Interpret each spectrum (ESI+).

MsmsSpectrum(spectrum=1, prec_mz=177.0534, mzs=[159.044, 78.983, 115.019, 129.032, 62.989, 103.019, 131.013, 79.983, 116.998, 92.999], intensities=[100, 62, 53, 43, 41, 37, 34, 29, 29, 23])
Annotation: Unassigned. Retention 546 s. CE 15.

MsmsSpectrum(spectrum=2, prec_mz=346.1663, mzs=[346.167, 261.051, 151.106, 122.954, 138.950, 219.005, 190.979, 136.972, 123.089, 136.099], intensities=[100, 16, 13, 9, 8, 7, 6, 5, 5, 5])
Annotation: No confident match or formula. Retention 552 s. CE 15.

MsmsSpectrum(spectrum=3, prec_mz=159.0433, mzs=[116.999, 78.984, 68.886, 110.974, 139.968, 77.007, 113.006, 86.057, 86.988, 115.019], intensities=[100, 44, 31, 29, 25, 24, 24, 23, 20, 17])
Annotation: Tentative composition C8H8NaO2+. This ion alone may not settle the call. Much of the strong signal is not assigned to this ion. Retention 553 s. CE 15.

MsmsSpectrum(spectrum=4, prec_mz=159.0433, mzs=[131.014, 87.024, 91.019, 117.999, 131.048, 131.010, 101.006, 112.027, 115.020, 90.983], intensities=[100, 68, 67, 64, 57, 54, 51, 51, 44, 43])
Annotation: Tentative composition C8H8NaO2+. This ion alone may not settle the call. Much of the strong signal is not assigned to this ion. Retention 554 s. CE 15.

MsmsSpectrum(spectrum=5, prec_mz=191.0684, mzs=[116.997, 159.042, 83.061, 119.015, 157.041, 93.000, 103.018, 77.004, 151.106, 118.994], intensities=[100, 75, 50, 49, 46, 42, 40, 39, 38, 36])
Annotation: Mass differences fit CH4O to 159.042. Retention 556 s. CE 15.

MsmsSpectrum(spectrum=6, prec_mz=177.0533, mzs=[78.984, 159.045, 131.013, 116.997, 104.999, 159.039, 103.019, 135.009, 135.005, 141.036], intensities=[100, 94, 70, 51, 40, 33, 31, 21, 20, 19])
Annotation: Mass differences fit C3H6 to 135.005. Retention 557 s. CE 15.

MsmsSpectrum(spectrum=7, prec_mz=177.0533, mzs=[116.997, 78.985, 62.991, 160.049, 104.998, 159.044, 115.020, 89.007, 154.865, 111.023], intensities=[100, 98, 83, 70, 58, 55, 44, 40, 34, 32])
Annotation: Unassigned. Retention 557 s. CE 15.

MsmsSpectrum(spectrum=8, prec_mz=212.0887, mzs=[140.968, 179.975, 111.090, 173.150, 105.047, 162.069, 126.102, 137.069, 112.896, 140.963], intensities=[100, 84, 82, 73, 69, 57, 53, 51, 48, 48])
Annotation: Unassigned. Retention 558 s. CE 15.

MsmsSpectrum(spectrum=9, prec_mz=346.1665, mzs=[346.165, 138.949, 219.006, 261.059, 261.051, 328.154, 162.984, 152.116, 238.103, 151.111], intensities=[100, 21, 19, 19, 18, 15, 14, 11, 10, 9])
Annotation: Mass differences fit H2O to 328.154. Retention 562 s. CE 15.

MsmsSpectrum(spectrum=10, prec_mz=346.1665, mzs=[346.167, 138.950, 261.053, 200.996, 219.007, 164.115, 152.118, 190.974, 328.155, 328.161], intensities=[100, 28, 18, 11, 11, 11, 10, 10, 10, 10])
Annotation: Mass differences fit H2O to 328.155. Retention 562 s. CE 15.

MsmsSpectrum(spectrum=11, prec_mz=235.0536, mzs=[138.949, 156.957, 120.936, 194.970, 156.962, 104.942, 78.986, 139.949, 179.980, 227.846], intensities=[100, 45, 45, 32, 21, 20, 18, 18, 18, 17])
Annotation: Unassigned. Retention 565 s. CE 15.

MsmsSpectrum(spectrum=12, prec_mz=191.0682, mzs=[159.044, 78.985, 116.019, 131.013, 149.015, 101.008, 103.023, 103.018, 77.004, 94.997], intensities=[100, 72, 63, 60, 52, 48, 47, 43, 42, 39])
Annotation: No annotation. Retention 565 s. CE 15.

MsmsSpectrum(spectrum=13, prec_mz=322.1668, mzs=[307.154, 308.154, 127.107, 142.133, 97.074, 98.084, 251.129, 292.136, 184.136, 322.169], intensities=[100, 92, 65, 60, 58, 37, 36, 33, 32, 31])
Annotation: No annotation. Retention 566 s. CE 15.

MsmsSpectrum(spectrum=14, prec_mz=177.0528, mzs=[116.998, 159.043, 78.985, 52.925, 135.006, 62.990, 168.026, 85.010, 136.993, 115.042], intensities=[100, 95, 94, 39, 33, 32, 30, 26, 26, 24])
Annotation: Mass differences fit H2O to 159.043, C3H6 to 135.006. Retention 567 s. CE 15.

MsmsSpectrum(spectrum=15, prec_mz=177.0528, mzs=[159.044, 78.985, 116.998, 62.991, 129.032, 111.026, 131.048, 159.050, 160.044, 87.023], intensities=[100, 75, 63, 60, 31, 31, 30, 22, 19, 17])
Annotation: Mass differences fit CH2O2 to 131.048. Retention 567 s. CE 15.

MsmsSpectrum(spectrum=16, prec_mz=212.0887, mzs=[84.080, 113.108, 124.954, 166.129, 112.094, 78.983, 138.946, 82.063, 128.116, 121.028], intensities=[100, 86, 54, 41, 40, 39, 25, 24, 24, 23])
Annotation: Unknown. Retention 569 s. CE 15.

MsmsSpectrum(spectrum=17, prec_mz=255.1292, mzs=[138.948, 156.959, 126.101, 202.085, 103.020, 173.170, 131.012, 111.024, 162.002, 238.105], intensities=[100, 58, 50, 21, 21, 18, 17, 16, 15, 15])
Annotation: Unknown. Retention 572 s. CE 15.

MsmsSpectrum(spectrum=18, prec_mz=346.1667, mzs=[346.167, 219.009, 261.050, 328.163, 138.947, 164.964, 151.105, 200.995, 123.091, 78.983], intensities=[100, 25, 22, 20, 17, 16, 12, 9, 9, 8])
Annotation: No annotation. Retention 572 s. CE 15.

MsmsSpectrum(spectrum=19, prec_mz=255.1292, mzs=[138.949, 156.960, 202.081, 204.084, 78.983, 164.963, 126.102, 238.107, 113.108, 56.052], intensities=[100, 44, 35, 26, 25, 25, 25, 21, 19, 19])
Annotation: No confident match or formula. Retention 573 s. CE 15.

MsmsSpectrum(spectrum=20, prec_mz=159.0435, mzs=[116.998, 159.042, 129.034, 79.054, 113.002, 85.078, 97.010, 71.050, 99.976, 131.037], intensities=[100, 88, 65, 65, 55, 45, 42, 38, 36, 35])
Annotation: Mass differences fit CH2O to 129.034, C2H6O to 113.002. Retention 574 s. CE 15.

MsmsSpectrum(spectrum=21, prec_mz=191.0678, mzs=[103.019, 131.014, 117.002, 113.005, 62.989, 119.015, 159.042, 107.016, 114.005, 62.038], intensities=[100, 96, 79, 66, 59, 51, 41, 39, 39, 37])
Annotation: Mass differences fit CH4O to 159.042. Retention 574 s. CE 15.

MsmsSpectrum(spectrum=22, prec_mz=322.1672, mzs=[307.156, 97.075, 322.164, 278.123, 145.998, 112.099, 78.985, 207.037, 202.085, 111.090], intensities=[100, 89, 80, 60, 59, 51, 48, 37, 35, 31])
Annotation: Not annotated. Retention 579 s. CE 15.

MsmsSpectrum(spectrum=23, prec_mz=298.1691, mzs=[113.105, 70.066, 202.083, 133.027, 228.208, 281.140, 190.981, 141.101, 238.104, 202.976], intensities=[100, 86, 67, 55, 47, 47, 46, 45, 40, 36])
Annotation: Mass differences fit NH3 to 281.140. Retention 579 s. CE 15.

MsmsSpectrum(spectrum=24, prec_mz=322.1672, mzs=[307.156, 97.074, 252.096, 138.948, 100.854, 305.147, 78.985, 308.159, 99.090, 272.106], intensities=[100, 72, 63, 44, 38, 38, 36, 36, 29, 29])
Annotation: Unknown. Retention 579 s. CE 15.

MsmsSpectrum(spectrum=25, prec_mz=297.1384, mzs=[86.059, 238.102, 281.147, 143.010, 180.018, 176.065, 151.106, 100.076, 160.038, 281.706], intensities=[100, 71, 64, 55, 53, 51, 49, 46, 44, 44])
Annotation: No annotation. Retention 580 s. CE 15.

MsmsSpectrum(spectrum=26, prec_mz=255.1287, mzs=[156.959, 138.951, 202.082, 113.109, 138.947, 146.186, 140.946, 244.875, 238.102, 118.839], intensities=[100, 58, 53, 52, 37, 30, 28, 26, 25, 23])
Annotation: Mass differences fit NH3 to 238.102. Retention 583 s. CE 15.

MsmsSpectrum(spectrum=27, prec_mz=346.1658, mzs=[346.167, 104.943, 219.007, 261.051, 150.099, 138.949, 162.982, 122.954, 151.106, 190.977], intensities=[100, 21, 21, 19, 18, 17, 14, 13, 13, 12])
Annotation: Unknown. Retention 584 s. CE 15.

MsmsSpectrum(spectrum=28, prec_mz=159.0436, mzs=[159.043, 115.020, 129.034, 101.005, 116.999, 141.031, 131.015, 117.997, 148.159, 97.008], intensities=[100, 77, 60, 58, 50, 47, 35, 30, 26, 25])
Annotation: Mass differences fit CH2O to 129.034. Retention 585 s. CE 15.

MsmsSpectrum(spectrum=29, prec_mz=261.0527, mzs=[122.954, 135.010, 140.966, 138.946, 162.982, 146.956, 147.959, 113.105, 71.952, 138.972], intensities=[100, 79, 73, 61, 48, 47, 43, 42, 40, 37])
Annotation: Not annotated. Retention 585 s. CE 15.

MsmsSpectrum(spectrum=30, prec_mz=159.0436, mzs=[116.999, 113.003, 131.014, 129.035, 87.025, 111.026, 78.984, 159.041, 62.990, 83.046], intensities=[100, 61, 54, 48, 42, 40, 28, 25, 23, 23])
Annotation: Mass differences fit C2H6O to 113.003. Retention 585 s. CE 15.

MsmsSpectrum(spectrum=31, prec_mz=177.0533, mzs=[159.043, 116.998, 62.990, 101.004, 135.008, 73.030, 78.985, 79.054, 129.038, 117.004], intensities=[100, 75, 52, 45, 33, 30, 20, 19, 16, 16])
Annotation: Mass differences fit H2O to 159.043. Retention 589 s. CE 15.

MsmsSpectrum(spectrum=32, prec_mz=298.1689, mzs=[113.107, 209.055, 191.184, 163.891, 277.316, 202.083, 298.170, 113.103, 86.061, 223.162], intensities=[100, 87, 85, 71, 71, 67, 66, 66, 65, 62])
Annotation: Unknown. Retention 589 s. CE 15.

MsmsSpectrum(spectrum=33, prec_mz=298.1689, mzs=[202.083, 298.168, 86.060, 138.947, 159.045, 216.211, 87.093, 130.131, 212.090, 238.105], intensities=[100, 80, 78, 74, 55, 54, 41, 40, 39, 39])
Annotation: No confident match or formula. Retention 590 s. CE 15.

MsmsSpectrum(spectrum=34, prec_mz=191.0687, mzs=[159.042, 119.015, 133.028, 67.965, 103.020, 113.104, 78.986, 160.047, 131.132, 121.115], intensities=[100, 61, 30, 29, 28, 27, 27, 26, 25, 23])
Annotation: Mass differences fit CH4O to 159.042. Retention 590 s. CE 15.

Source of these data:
Mass spectrometer: Waters SYNAPT G2-S
